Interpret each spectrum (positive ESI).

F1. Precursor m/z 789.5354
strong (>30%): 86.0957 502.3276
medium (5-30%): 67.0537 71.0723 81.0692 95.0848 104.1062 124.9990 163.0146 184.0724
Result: By mass alone: 104.1062 C5H14NO+, 95.0848 C7H11+, 86.0957 C5H12N+, 81.0692 C6H9+, 67.0537 C5H7+. No confident formula. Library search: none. It comes off at 17.3 min.

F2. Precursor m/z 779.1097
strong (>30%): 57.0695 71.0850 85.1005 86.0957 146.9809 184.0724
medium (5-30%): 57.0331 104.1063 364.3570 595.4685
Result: By mass alone: 104.1063 C5H14NO+, 86.0957 C5H12N+, 85.1005 C6H13+, 71.0850 C5H11+, 57.0695 C4H9+, 57.0331 C3H5O+. No confident formula. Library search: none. It comes off at 17.4 min.

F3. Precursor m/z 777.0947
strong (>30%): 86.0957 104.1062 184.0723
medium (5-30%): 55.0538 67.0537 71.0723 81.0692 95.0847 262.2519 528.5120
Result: By mass alone: 104.1062 C5H14NO+, 95.0847 C7H11+, 86.0957 C5H12N+, 81.0692 C6H9+, 67.0537 C5H7+, 55.0538 C4H7+. No confident formula. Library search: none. It comes off at 17.5 min.

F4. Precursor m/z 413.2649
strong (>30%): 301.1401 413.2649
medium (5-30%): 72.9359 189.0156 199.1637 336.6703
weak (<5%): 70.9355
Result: Tentatively Dioctyl Phthalate, CCCCCCCCOC(=O)c1ccccc1C(=O)OCCCCCCCC or a related isomer (C24H38O4, [M+Na]+). It comes off at 19.7 min.

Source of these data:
Organism or sample type: Homo sapiens
Acquired on: Orbitrap Fusion Lumos
Sample metadata: extract: cold ethanol protein precipitation; material: plasma (NIST RM 8231 suite); group: suite 2 material C; method: C18 HSS T3, positive mode
Data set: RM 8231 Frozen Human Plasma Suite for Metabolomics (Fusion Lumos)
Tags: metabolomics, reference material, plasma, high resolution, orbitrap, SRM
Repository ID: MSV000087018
